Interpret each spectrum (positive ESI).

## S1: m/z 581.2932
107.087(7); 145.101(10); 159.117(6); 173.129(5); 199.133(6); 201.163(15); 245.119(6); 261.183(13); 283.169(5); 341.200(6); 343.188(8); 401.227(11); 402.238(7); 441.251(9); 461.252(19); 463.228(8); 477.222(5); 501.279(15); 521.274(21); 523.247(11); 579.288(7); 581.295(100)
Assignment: Ion formula probably C28H46NaO11+. Confidence 0.60. tR 336 s.
Annotated peaks: 523.247 C25H40NaO10+ (loss of C3H6O) | 501.279 C27H42NaO7+ (loss of CH4O4) | 463.228 C23H36NaO8+ (loss of C5H10O3) | 402.238 C22H35NaO5+• | 401.227 C22H34NaO5+ (loss of C6H12O6) | 343.188 C19H28NaO4+ | 283.169 C19H23O2+ | 201.163 C15H21+ | 199.133 C11H19O3+ | 159.117 C12H15+ | 145.101 C11H13+

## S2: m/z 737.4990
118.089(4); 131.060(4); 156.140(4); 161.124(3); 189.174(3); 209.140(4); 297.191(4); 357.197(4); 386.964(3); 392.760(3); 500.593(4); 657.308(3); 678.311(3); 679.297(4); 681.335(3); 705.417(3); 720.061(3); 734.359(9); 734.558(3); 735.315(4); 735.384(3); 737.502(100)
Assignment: Ion formula probably C36H74NaO13+. This ion alone may not settle the call. tR 336 s.

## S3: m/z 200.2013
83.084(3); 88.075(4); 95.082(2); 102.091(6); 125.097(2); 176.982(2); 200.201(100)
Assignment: Tentatively Dodecanamide, CCCCCCCCCCCC(N)=O or a related isomer (C12H25NO, [M+H]+). Confidence 0.53. tR 338 s.
Annotated peaks: 200.201 C12H26NO+ precursor | 102.091 C5H12NO+ (loss of C7H14) | 88.075 C4H10NO+ (loss of C8H16) | 83.084 C6H11+ (loss of C6H15NO)
Structure candidates for C12H25NO [M+H]+, most likely first: Dodecanamide, CCCCCCCCCCCC(N)=O, p=0.53 | not listed, p=0.47

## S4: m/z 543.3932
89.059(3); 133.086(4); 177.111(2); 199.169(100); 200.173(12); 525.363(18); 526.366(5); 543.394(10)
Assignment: Tentatively 2-Nonylquinolin-4(1h)-One, CCCCCCCCCc1cc(=O)c2ccccc2[nH]1 or a related isomer (C18H25NO, [2M+H]+). This ion alone may not settle the call. Confidence 0.55. tR 339 s.
Annotated peaks: 543.394 C36H51N2O2+ precursor | 199.169 C12H23O2+

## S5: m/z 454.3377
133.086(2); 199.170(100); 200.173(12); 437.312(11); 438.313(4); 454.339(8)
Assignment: Likely CCCCCCCCCC(=O)OCCOCCOCCOCCOCCOCCO (C22H44O8, [M+NH4]+). Class: Fatty Acyls. Confidence 0.77. tR 339 s.
Annotated peaks: 454.339 C22H48NO8+ precursor | 437.312 C22H45O8+ (loss of NH3) | 199.170 C12H23O2+ from *CCOC(=O)CCCCCCCCC
Structure candidates for C22H44O8 [M+NH4]+, most likely first: CCCCCCCCCC(=O)OCCOCCOCCOCCOCCOCCO, p=0.77 | not listed, p=0.23

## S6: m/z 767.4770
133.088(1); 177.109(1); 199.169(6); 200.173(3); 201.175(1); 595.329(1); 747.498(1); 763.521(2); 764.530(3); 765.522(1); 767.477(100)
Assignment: [M+Na]+ of C36H72O15; best candidate, uncertain: CCCCCCCCCC(=O)OCCOCCOCCOCCOCCOCCOCCOCCOCCOCCOCCOCCOCCO. tR 340 s.

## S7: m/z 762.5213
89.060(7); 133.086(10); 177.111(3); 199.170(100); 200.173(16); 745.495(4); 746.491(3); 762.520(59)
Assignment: Likely CCCCCCCCCC(=O)OCCOCCOCCOCCOCCOCCOCCOCCOCCOCCOCCOCCOCCO (C36H72O15, [M+NH4]+). Confidence 0.73. tR 342 s.
Annotated peaks: 762.520 C36H76NO15+ precursor | 745.495 C36H73O15+ (loss of NH3) | 199.170 C12H23O2+ from *CCOC(=O)CCCCCCCCC | 89.060 C4H9O2+ from *CCOCCO
Structure candidates for C36H72O15 [M+NH4]+, most likely first: CCCCCCCCCC(=O)OCCOCCOCCOCCOCCOCCOCCOCCOCCOCCOCCOCCOCCO, p=0.73 | not listed, p=0.27

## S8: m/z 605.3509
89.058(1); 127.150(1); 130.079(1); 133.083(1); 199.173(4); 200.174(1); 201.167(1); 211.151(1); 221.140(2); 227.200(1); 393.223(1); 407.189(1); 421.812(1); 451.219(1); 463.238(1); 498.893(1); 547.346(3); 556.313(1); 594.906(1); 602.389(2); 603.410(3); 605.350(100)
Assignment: Ion formula probably C28H54NaO12+. This scan alone may not settle the call. tR 343 s.

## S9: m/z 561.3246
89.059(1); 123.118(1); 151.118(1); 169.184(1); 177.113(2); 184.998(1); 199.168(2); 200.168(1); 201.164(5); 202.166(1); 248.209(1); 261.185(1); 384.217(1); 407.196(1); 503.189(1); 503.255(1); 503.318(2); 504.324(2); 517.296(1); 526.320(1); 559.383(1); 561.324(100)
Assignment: Ion formula C26H50NaO11+; adduct and structure open. This scan alone may not settle the call. tR 344 s.

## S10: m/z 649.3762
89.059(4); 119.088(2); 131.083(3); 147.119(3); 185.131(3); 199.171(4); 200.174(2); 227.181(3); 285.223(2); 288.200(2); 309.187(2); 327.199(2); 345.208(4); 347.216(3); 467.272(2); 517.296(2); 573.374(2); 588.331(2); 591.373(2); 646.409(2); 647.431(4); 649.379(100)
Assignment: Ion formula probably C30H58NaO13+. This scan alone may not settle the call. tR 344 s.

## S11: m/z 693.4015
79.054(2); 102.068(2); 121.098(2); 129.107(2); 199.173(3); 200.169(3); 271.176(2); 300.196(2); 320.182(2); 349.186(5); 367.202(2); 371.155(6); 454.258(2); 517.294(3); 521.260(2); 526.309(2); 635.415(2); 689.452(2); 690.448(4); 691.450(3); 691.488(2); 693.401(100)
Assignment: Ion formula probably C42H53N4O5+. Confidence 0.58. tR 344 s.
Annotated peaks: 693.401 C42H53N4O5+ precursor | 526.309 C38H40NO+ (loss of C4H13N3O4) | 454.258 C27H36NO5+ | 371.155 C27H19N2+ | 367.202 C22H27N2O3+ | 349.186 C17H25N4O4+ | 300.196 C19H26NO2+ | 271.176 C12H23N4O3+ | 79.054 C6H7+

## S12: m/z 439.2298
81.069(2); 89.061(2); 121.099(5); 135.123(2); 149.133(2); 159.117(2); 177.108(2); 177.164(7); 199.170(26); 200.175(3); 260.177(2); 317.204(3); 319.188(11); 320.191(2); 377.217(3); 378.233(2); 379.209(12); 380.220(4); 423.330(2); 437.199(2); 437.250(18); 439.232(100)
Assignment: Ion C21H36NaO8+, likely [M+Na]+ of C21H36O8; structure open. Class: Carboxylic acids and derivatives. Confidence 0.88. tR 344 s.
Annotated peaks: 439.232 C21H36NaO8+ precursor | 380.220 C21H32O6+• | 379.209 C19H32NaO6+ (loss of C2H4O2) | 377.217 C18H33O8+ (loss of C3H3Na) | 199.170 C12H23O2+ | 177.164 C13H21+ | 159.117 C12H15+ | 149.133 C11H17+
Structure candidates for C21H36O8 [M+Na]+, most likely first: [(2S,3S,4R)-2,3,4-triacetyloxytridecyl] acetate, CCCCCCCCCC(OC(C)=O)C(OC(C)=O)C(COC(C)=O)OC(C)=O, p=0.16 | [7-acetyloxy-4,4-bis(3-acetyloxypropyl)heptyl] acetate, CC(=O)OCCCC(CCCOC(C)=O)(CCCOC(C)=O)CCCOC(C)=O, p=0.09 | not listed, p=0.75

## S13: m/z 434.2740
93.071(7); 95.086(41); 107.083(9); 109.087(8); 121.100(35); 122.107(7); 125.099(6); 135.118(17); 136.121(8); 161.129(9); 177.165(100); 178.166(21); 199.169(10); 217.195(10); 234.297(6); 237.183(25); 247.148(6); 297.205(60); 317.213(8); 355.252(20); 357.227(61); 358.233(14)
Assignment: Ion formula C21H40NO8+; adduct and structure open. This scan alone may not settle the call. tR 345 s.

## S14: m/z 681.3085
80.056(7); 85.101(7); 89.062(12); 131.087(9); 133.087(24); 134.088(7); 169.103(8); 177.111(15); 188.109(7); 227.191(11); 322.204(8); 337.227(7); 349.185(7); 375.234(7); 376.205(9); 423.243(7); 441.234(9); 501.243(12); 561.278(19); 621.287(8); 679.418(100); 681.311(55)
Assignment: Ion formula probably C32H50NaO14+. This scan alone may not settle the call. tR 346 s.

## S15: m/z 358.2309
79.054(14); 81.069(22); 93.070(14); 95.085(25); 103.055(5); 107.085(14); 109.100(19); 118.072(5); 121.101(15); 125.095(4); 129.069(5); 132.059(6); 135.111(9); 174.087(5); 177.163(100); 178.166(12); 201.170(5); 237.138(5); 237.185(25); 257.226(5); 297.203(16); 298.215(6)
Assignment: Low-mass fragments fit 121.101 C9H13+, 109.100 C8H13+, 107.085 C8H11+, 95.085 C7H11+, 93.070 C7H9+, 81.069 C6H9+, 79.054 C6H7+. No confident formula. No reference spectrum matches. tR 346 s.

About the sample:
Source: Homo sapiens
MS platform: maXis impact HD
Study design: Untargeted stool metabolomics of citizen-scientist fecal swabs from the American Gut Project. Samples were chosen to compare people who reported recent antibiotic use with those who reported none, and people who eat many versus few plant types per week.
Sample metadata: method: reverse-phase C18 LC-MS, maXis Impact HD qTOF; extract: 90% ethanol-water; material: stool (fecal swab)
Study: American Gut Phase 1 - Metabolomics
